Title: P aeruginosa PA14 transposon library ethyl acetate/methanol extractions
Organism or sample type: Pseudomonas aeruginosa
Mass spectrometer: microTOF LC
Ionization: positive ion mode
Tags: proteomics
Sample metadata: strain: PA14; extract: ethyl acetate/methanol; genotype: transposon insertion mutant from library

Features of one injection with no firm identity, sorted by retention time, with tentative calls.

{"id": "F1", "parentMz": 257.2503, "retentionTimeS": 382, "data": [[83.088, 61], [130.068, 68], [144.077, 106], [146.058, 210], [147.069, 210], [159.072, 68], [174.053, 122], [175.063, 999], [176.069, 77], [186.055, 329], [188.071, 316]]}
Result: Best ion formula, uncertain: C16H33O2+. This scan alone may not settle the call. Much of the strong signal is not assigned to this ion.

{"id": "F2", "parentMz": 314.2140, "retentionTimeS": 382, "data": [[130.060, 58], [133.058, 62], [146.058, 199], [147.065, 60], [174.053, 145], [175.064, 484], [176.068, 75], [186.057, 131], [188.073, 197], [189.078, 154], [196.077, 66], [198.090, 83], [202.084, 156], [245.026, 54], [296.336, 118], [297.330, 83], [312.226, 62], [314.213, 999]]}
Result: Likely metal adduct ion.

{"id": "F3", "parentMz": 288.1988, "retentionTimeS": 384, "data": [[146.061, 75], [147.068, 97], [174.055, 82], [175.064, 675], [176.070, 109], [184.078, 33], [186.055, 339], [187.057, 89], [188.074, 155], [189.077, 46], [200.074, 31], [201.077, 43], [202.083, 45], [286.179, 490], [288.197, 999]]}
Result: Likely calcium adduct ion: CaC17H30N+.

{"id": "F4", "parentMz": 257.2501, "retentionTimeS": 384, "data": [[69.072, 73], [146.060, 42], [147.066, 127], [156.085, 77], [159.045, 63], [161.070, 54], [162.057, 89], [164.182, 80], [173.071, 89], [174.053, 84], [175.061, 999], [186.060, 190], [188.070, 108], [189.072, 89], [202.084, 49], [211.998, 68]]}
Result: Best ion formula, uncertain: C16H33O2+. Much of the strong signal is not assigned to this ion.

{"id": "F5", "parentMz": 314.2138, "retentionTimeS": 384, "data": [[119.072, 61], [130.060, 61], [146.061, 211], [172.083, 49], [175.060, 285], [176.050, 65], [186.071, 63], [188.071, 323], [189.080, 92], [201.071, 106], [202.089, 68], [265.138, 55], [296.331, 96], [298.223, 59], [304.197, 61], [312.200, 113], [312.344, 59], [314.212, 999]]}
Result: Best ion formula, uncertain: C20H28NO2+.

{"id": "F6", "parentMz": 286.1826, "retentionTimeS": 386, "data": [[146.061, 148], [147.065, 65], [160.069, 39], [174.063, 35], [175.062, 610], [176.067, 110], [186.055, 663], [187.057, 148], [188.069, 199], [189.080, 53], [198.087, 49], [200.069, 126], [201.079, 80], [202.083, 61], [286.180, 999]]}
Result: Likely calcium adduct ion: CaC15H29NNa+.

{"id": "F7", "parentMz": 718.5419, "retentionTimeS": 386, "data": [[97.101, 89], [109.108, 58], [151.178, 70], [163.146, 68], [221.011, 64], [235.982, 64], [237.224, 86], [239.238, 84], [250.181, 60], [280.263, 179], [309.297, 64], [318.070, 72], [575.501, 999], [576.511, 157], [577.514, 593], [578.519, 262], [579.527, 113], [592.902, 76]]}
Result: Best ion formula, uncertain: C39H77NO8P+.
Annotated peaks: 576.511 = C33H71NO4P+; 280.263 = C18H34NO+; 250.181 = C15H24NO2+; 239.238 = C16H31O+; 237.224 = C16H29O+; 163.146 = C12H19+; 97.101 = C7H13+

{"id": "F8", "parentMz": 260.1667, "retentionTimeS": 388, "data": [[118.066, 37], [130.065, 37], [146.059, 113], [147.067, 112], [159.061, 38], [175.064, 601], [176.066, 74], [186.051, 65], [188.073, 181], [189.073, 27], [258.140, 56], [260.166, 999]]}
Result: Likely formula C16H21NO2 ([M+H]+, ion C16H22NO2+).
Chance of each structure for C16H21NO2 [M+H]+: 0.25 2-heptyl-3-hydroxy-4(1H)-Quinolone, CCCCCCCc1nc2ccccc2c(O)c1O; 0.75 other
Annotated peaks: 260.166 = C16H22NO2+ (precursor); 146.059 = C9H8NO+; 130.065 = C9H8N+; 118.066 = C8H8N+
